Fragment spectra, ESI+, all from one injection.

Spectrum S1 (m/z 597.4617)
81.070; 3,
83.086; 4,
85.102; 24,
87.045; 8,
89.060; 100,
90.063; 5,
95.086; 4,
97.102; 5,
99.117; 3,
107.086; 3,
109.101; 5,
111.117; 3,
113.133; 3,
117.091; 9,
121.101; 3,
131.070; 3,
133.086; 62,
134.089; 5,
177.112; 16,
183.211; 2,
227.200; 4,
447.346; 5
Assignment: Low-mass fragments fit 133.086 C6H13O3+, 117.091 C6H13O2+, 97.102 C7H13+, 89.060 C4H9O2+, 87.045 C4H7O2+, 85.102 C6H13+. No confident formula. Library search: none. Elutes at 5.5 min.

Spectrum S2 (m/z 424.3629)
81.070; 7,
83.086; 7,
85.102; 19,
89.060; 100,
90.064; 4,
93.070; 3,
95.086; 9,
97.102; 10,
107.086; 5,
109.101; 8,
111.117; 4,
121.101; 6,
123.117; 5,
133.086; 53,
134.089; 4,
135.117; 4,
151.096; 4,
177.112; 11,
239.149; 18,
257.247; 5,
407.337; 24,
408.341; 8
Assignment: [M+NH4]+ of C22H46O6; probably Laureth-5, CCCCCCCCCCCCOCCOCCOCCOCCOCCO or a near isomer. Likely class: Organooxygen compounds. Elutes at 5.4 min.
Peak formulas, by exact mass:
  m/z 81.070 C6H9+
  m/z 83.086 C6H11+
  m/z 85.102 C6H13+
  m/z 95.086 C7H11+
  m/z 97.102 C7H13+
  m/z 107.086 C8H11+
  m/z 109.101 C8H13+
  m/z 111.117 C8H15+
  m/z 121.101 C9H13+
  m/z 123.117 C9H15+
  m/z 135.117 C10H15+
  m/z 151.096 C6H15O4+
  m/z 239.149 C10H23O6+
  m/z 407.337 C22H47O6+ (NH3 lost)
Ranked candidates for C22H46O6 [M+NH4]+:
  0.71 Laureth-5, CCCCCCCCCCCCOCCOCCOCCOCCOCCO
  0.29 not listed

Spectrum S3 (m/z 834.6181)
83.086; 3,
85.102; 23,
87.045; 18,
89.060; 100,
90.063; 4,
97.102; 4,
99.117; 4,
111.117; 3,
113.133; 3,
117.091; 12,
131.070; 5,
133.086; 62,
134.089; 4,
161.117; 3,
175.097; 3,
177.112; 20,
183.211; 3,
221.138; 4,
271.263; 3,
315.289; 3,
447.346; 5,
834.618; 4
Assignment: [M+NH4]+ of C41H84O15; a weak lead is CCCCCCCCCCCCCOCCOCCOCCOCCOCCOCCOCCOCCOCCOCCOCCOCCOCCOCCO or something close to it. Likely class: Organooxygen compounds. Elutes at 5.5 min.
Peak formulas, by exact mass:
  m/z 85.102 C6H13+
  m/z 87.045 C4H7O2+
  m/z 89.060 C4H9O2+
  m/z 117.091 C6H13O2+
  m/z 131.070 C6H11O3+
  m/z 133.086 C6H13O3+
  m/z 177.112 C8H17O4+
  m/z 221.138 C10H21O5+
  m/z 447.346 C28H47O4+
  m/z 834.618 C41H88NO15+ (precursor)
Ranked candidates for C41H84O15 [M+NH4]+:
  0.37 CCCCCCCCCCCCCOCCOCCOCCOCCOCCOCCOCCOCCOCCOCCOCCOCCOCCOCCO
  0.05 CC(C)CCCCCCCCCCOCCOCCOCCOCCOCCOCCOCCOCCOCCOCCOCCOCCOCCOCCO
  0.58 not listed

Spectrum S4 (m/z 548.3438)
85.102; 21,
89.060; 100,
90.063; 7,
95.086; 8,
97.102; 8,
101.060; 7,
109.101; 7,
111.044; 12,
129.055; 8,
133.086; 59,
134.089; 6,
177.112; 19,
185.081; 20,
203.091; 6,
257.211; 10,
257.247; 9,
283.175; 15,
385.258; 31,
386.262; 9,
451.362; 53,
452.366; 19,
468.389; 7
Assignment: [M+NH4]+ of C24H50O10S; a weak lead is CCCCCCCCCCCCOCCOCCOCCOCCOCCOCCOS(=O)(=O)O or something close to it. Likely class: Organic sulfuric acids and derivatives. Elutes at 5.4 min.
Peak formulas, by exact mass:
  m/z 85.102 C6H13+
  m/z 89.060 C4H9O2+
  m/z 95.086 C7H11+
  m/z 97.102 C7H13+
  m/z 101.060 C5H9O2+
  m/z 109.101 C8H13+
  m/z 111.044 C6H7O2+
  m/z 129.055 C6H9O3+
  m/z 133.086 C6H13O3+
  m/z 177.112 C8H17O4+
  m/z 185.081 C9H13O4+
  m/z 203.091 C9H15O5+
  m/z 257.211 C15H29O3+
  m/z 257.247 C16H33O2+
  m/z 283.175 C12H27O7+
  m/z 385.258 C21H37O6+
  m/z 451.362 C24H51O7+ (H3NO3S lost)
Ranked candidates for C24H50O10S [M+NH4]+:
  0.65 CCCCCCCCCCCCOCCOCCOCCOCCOCCOCCOS(=O)(=O)O
  0.35 not listed

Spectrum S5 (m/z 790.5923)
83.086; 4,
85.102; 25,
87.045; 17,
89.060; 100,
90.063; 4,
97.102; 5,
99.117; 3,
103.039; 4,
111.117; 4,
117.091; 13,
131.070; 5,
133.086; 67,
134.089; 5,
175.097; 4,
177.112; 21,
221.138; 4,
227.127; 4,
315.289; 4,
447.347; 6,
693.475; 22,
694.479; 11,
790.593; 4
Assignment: [M+NH4]+ of C39H80O14; a weak lead is CCCCCCCCCCCCCOCCOCCOCCOCCOCCOCCOCCOCCOCCOCCOCCOCCOCCO or something close to it. Likely class: Organooxygen compounds. Elutes at 5.5 min.
Peak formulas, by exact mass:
  m/z 85.102 C6H13+
  m/z 87.045 C4H7O2+
  m/z 89.060 C4H9O2+
  m/z 97.102 C7H13+
  m/z 117.091 C6H13O2+
  m/z 131.070 C6H11O3+
  m/z 133.086 C6H13O3+
  m/z 177.112 C8H17O4+
  m/z 221.138 C10H21O5+
  m/z 790.593 C39H84NO14+ (precursor)
Ranked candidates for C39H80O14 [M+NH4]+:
  0.34 CCCCCCCCCCCCCOCCOCCOCCOCCOCCOCCOCCOCCOCCOCCOCCOCCOCCO
  0.05 CC(C)CCCCCCCCCCOCCOCCOCCOCCOCCOCCOCCOCCOCCOCCOCCOCCOCCO
  0.61 not listed

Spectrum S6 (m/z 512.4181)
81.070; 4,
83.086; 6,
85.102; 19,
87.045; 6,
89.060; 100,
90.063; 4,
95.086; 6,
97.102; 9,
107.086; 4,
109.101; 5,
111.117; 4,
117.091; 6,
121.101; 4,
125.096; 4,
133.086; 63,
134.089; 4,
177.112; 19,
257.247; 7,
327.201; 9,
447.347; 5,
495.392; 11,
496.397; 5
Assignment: [M+NH4]+ of C26H54O8; a weak lead is Dodecylheptaglycol, CCCCCCCCCCCCOCCOCCOCCOCCOCCOCCOCCO or something close to it. Likely class: Organooxygen compounds. Elutes at 5.4 min.
Peak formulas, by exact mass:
  m/z 81.070 C6H9+
  m/z 83.086 C6H11+
  m/z 85.102 C6H13+
  m/z 87.045 C4H7O2+
  m/z 89.060 C4H9O2+
  m/z 95.086 C7H11+
  m/z 97.102 C7H13+
  m/z 109.101 C8H13+
  m/z 117.091 C6H13O2+
  m/z 133.086 C6H13O3+
  m/z 177.112 C8H17O4+
  m/z 257.247 C16H33O2+
  m/z 327.201 C14H31O8+
Ranked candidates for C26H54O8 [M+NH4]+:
  0.69 Dodecylheptaglycol, CCCCCCCCCCCCOCCOCCOCCOCCOCCOCCOCCO
  0.31 not listed

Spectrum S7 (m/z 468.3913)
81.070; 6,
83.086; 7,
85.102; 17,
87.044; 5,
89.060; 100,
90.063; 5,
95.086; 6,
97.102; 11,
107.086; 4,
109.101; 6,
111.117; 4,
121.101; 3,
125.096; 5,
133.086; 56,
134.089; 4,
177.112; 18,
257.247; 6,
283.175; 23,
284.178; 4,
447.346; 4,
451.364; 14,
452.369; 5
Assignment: Ion C24H54NO7+, likely [M+NH4]+ of C24H50O7; structure open. Likely class: Organooxygen compounds. Elutes at 5.4 min.
Peak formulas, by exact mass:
  m/z 81.070 C6H9+
  m/z 83.086 C6H11+
  m/z 85.102 C6H13+
  m/z 87.044 C4H7O2+
  m/z 95.086 C7H11+
  m/z 97.102 C7H13+
  m/z 109.101 C8H13+
  m/z 257.247 C16H33O2+
  m/z 283.175 C12H27O7+
  m/z 451.364 C24H51O7+ (NH3 lost)
Ranked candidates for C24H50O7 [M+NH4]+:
  0.38 Hexaethylene glycol monododecyl ether, CCCCCCCCCCCCOCCOCCOCCOCCOCCOCCO
  0.05 CCCCCCCCCCC(C)OCCOCCOCCOCCOCCOCCO (in silico)
  0.57 not listed

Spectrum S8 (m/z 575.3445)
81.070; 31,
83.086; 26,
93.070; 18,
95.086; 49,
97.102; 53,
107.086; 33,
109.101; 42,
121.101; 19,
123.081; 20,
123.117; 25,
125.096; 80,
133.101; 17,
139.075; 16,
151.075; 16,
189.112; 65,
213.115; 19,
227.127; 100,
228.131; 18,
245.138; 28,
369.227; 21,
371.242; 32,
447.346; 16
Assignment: Tentative composition C26H55O11S+. This scan alone may not settle the call. Elutes at 5.1 min.
Peak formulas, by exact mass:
  m/z 81.070 C6H9+
  m/z 83.086 C6H11+
  m/z 93.070 C7H9+
  m/z 95.086 C7H11+
  m/z 97.102 C7H13+
  m/z 107.086 C8H11+
  m/z 109.101 C8H13+
  m/z 121.101 C9H13+
  m/z 123.117 C9H15+
  m/z 133.101 C10H13+
  m/z 139.075 C8H11O2+
  m/z 151.075 C9H11O2+
  m/z 189.112 C9H17O4+
  m/z 227.127 C12H19O4+
  m/z 245.138 C12H21O5+
Ranked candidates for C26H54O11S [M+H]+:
  0.37 CCCCCCCCCCCCOCCOCCOCCOCCOCCOCCOCCOS(=O)(=O)O
  0.63 not listed

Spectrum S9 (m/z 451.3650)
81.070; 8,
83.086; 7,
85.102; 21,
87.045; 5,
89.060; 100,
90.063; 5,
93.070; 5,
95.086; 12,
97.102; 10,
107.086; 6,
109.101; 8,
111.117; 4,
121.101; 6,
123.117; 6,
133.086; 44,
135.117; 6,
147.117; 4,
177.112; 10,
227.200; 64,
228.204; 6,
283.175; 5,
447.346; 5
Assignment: Low-mass fragments fit 135.117 C10H15+, 133.086 C6H13O3+, 123.117 C9H15+, 121.101 C9H13+, 109.101 C8H13+, 107.086 C8H11+, 97.102 C7H13+, 95.086 C7H11+, 89.060 C4H9O2+, 87.045 C4H7O2+, 85.102 C6H13+, 83.086 C6H11+, 81.070 C6H9+. No confident formula. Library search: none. Elutes at 5.4 min.

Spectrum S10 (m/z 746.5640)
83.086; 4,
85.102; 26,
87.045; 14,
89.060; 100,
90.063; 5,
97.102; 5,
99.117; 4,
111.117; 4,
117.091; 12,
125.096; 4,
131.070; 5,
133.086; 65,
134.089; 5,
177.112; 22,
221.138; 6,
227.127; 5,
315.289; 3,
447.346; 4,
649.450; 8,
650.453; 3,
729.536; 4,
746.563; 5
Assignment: [M+NH4]+ of C37H76O13; a weak lead is CCCCCCCCCCCCCOCCOCCOCCOCCOCCOCCOCCOCCOCCOCCOCCOCCO or something close to it. Elutes at 5.5 min.
Peak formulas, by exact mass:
  m/z 83.086 C6H11+
  m/z 85.102 C6H13+
  m/z 87.045 C4H7O2+
  m/z 89.060 C4H9O2+
  m/z 97.102 C7H13+
  m/z 111.117 C8H15+
  m/z 117.091 C6H13O2+
  m/z 131.070 C6H11O3+
  m/z 133.086 C6H13O3+
  m/z 177.112 C8H17O4+
  m/z 221.138 C10H21O5+
  m/z 227.127 C12H19O4+
  m/z 746.563 C37H80NO13+ (precursor)
Ranked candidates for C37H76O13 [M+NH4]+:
  0.37 CCCCCCCCCCCCCOCCOCCOCCOCCOCCOCCOCCOCCOCCOCCOCCOCCO
  0.04 CC(C)CCCCCCCCCCOCCOCCOCCOCCOCCOCCOCCOCCOCCOCCOCCOCCO
  0.59 not listed

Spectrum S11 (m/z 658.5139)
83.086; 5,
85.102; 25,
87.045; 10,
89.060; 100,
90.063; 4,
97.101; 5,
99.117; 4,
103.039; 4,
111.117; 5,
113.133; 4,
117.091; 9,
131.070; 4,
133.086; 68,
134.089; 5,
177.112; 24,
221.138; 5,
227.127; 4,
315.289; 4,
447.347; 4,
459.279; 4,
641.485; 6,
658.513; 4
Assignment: Low-mass fragments fit 133.086 C6H13O3+, 117.091 C6H13O2+, 97.101 C7H13+, 89.060 C4H9O2+, 87.045 C4H7O2+, 85.102 C6H13+, 83.086 C6H11+. No confident formula. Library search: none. Elutes at 5.5 min.

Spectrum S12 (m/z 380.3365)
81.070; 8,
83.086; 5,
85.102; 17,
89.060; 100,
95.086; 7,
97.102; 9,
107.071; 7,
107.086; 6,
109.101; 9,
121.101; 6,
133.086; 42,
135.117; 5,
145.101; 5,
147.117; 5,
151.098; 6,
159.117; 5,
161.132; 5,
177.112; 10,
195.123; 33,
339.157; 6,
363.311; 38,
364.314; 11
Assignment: [M+NH4]+ of C20H42O5; probably 3,6,9,12-Tetraoxatetracosan-1-ol, CCCCCCCCCCCCOCCOCCOCCOCCO or a near isomer. Likely class: Organooxygen compounds. Elutes at 5.3 min.
Peak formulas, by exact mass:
  m/z 81.070 C6H9+
  m/z 83.086 C6H11+
  m/z 85.102 C6H13+
  m/z 95.086 C7H11+
  m/z 97.102 C7H13+
  m/z 107.071 C4H11O3+
  m/z 107.086 C8H11+
  m/z 109.101 C8H13+
  m/z 121.101 C9H13+
  m/z 135.117 C10H15+
  m/z 145.101 C11H13+
  m/z 147.117 C11H15+
  m/z 159.117 C12H15+
  m/z 161.132 C12H17+
  m/z 195.123 C8H19O5+
  m/z 363.311 C20H43O5+ (NH3 lost)
Ranked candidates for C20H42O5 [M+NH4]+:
  0.79 3,6,9,12-Tetraoxatetracosan-1-ol, CCCCCCCCCCCCOCCOCCOCCOCCO
  0.06 2-[2-[2-[2-(3-methylundecoxy)ethoxy]ethoxy]ethoxy]ethanol, CCCCCCCCC(C)CCOCCOCCOCCOCCO
  0.15 not listed

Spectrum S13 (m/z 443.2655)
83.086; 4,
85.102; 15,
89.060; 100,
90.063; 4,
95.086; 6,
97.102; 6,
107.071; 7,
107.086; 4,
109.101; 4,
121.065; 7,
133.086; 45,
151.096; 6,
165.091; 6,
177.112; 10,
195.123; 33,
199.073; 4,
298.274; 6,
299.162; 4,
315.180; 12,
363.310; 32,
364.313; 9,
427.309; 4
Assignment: [M+H]+ of C20H42O8S; probably CCCCCCCCCCCCOCCOCCOCCOCCOS(=O)(=O)O or a near isomer. Likely class: Organic sulfuric acids and derivatives. Elutes at 5.3 min.
Peak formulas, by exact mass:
  m/z 83.086 C6H11+
  m/z 85.102 C6H13+
  m/z 89.060 C4H9O2+
  m/z 95.086 C7H11+
  m/z 97.102 C7H13+
  m/z 107.071 C4H11O3+
  m/z 109.101 C8H13+
  m/z 121.065 C8H9O+
  m/z 133.086 C6H13O3+
  m/z 151.096 C6H15O4+
  m/z 165.091 C10H13O2+
  m/z 177.112 C8H17O4+
  m/z 195.123 C8H19O5+
  m/z 363.310 C20H43O5+ (SO3 lost)
Ranked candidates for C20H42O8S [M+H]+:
  0.71 CCCCCCCCCCCCOCCOCCOCCOCCOS(=O)(=O)O
  0.29 not listed

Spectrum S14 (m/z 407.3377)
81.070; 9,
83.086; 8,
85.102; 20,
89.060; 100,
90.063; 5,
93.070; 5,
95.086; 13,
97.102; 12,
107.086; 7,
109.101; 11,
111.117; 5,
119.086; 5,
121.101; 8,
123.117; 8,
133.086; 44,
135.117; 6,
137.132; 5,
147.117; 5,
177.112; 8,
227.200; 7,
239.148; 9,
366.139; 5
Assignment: [M+H]+ of C22H46O6; a weak lead is Laureth-5, CCCCCCCCCCCCOCCOCCOCCOCCOCCO or something close to it. Likely class: Organooxygen compounds. Elutes at 5.4 min.
Peak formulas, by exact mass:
  m/z 81.070 C6H9+
  m/z 83.086 C6H11+
  m/z 85.102 C6H13+
  m/z 93.070 C7H9+
  m/z 95.086 C7H11+
  m/z 97.102 C7H13+
  m/z 107.086 C8H11+
  m/z 109.101 C8H13+
  m/z 111.117 C8H15+
  m/z 119.086 C9H11+
  m/z 121.101 C9H13+
  m/z 123.117 C9H15+
  m/z 135.117 C10H15+
  m/z 137.132 C10H17+
  m/z 147.117 C11H15+
  m/z 239.148 C10H23O6+
Ranked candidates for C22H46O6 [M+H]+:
  0.30 Laureth-5, CCCCCCCCCCCCOCCOCCOCCOCCOCCO
  0.70 not listed

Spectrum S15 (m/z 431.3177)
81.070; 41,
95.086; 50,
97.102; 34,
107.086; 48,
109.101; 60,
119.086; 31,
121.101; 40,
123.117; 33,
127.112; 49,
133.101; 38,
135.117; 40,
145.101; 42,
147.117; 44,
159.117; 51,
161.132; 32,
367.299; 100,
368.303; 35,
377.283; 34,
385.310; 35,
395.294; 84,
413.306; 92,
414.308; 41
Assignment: Low-mass fragments fit 161.132 C12H17+, 159.117 C12H15+, 147.117 C11H15+, 145.101 C11H13+, 135.117 C10H15+, 133.101 C10H13+, 127.112 C8H15O+, 123.117 C9H15+, 121.101 C9H13+, 119.086 C9H11+, 109.101 C8H13+, 107.086 C8H11+, 97.102 C7H13+, 95.086 C7H11+, 81.070 C6H9+. No confident formula. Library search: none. Elutes at 5.2 min.

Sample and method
Listed for the study as a whole: Homo sapiens, environmental samples
Mass spectrometer: Orbitrap (Q-Exactive)
Study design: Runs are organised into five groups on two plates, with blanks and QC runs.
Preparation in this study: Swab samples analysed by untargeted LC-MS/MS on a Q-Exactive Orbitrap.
Material: swab
Repository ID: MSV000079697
